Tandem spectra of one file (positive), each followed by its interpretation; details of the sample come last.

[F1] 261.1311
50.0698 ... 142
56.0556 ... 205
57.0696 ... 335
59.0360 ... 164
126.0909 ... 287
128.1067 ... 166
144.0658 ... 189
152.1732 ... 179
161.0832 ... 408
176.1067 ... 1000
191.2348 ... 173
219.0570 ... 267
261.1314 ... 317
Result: The ion is C10H22NaO6+. Another ion of the same compound would help confirm this. Some main peaks are unassigned, so the spectrum may be mixed. The spectrum may be mixed. Retention 13.9 min. CE 35.

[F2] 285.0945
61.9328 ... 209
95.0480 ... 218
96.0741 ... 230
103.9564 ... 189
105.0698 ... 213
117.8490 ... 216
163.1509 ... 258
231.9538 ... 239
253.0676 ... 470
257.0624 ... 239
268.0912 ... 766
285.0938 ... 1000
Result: Precursor loses C2H4 to 257.0624, CH4O to 253.0676. Fragments with one fitting formula: 105.0698 C8H9+. Retention 13.1 min. CE 35.

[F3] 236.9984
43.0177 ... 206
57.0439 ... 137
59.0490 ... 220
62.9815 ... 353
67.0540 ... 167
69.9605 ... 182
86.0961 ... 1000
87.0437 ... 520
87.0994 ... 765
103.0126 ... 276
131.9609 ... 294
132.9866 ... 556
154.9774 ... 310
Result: Unassigned. Retention 12.0 min. CE 35.

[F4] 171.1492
40.0271 ... 71
43.0177 ... 62 <C2H3O+>
46.0649 ... 881 <C2H8N+>
55.0540 ... 523 <C4H7+>
57.0697 ... 125 <C4H9+>
58.0650 ... 102 <C3H8N+>
72.0441 ... 1000 <C3H6NO+ (loss of C6H13N)>
83.0852 ... 212 <C6H11+ (loss of C3H8N2O)>
89.0706 ... 489 <C3H9N2O+ (loss of C6H10)>
107.9037 ... 63
130.0504 ... 71
171.1488 ... 191 <C9H19N2O+ precursor>
Result: Tentatively 3-Cyclohexyl-1,1-dimethylurea, CN(C)C(=O)NC1CCCCC1 (C9H18N2O, [M+H]+). Likely class: Organic carbonic acids and derivatives. Retention 14.4 min. CE 35.
Candidates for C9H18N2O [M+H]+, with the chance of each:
3-Cyclohexyl-1,1-dimethylurea, CN(C)C(=O)NC1CCCCC1 (0.70)
other (0.30)

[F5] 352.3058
55.0540 ... 181 <C4H7+>
57.0696 ... 519 <C4H9+>
59.0601 ... 538
67.0539 ... 392 <C5H7+>
71.0851 ... 382 <C5H11+>
81.0695 ... 590 <C6H9+>
83.0853 ... 256 <C6H11+>
89.0593 ... 1000
93.0695 ... 151 <C7H9+>
95.0851 ... 621 <C7H11+>
109.1008 ... 335 <C8H13+>
123.1161 ... 196 <C9H15+>
133.0856 ... 449
135.1168 ... 153 <C10H15+>
195.1222 ... 219 <C8H19O5+>
242.7615 ... 195
270.2422 ... 169 <C16H32NO2+ (loss of C2H10O3)>
333.2238 ... 150
Result: Likely formula C18H38O5 ([M+NH4]+, ion C18H42NO5+). Likely class: Organooxygen compounds. The spectrum may be mixed. Retention 14.5 min. CE 35.
Candidates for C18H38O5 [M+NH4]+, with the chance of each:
2-[2-[2-(2-decoxyethoxy)ethoxy]ethoxy]ethanol, CCCCCCCCCCOCCOCCOCCOCCO (0.17)
other (0.83)

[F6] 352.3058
55.0540 ... 273 <C4H7+>
57.0696 ... 938 <C4H9+>
59.0602 ... 478
67.0540 ... 526 <C5H7+>
71.0853 ... 471 <C5H11+>
72.0639 ... 178
81.0695 ... 733 <C6H9+>
83.0852 ... 309 <C6H11+>
85.1008 ... 535 <C6H13+>
89.0594 ... 1000
95.0852 ... 894 <C7H11+>
109.1008 ... 427 <C8H13+>
121.1009 ... 207 <C9H13+>
133.0854 ... 885
189.0464 ... 202
195.1221 ... 484 <C8H19O5+>
217.1572 ... 254
347.1761 ... 207
Result: Likely formula C18H38O5 ([M+NH4]+, ion C18H42NO5+). Likely class: Organooxygen compounds. Retention 13.9 min. CE 35.
Candidates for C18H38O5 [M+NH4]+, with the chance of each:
2-[2-[2-(2-decoxyethoxy)ethoxy]ethoxy]ethanol, CCCCCCCCCCOCCOCCOCCOCCO (0.17)
other (0.83)

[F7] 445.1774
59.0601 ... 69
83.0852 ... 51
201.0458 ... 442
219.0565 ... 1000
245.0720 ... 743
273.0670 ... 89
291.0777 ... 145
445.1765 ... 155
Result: Fragments with one fitting formula: 83.0852 C6H11+, 59.0601 C2H7N2+. Retention 14.9 min. CE 35.

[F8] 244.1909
55.0540 ... 1000 <C4H7+>
57.0698 ... 261 <C4H9+>
67.0541 ... 252 <C5H7+>
69.0696 ... 561 <C5H9+>
81.0696 ... 520 <C6H9+>
83.0852 ... 702 <C6H11+>
87.8689 ... 148
93.0697 ... 281 <C7H9+>
95.0853 ... 358 <C7H11+>
97.0647 ... 193 <C6H9O+>
97.1009 ... 442 <C7H13+>
100.0753 ... 149 <C5H10NO+>
107.0851 ... 379 <C8H11+>
109.1010 ... 177 <C8H13+>
111.0800 ... 175 <C7H11O+>
121.1007 ... 239 <C9H13+>
149.1313 ... 143 <C11H17+ (loss of C2H9NO3)>
163.1475 ... 251 <C12H19+ (loss of CH7NO3)>
Result: Likely formula C13H25NO3 ([M+H]+, ion C13H26NO3+). Retention 15.0 min. CE 35.

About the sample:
Source: Homo sapiens
MS platform: Thermo Orbitrap Fusion Lumos Tribrid
Study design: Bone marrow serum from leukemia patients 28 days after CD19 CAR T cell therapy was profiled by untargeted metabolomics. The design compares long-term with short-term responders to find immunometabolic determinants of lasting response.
Run details: clinical group: leukemia, short-term responder to CD19 CAR T therapy; time: day 28 after CAR T infusion; method: HILIC positive; treatment: CD19 CAR T cell therapy; material: bone marrow serum
Study: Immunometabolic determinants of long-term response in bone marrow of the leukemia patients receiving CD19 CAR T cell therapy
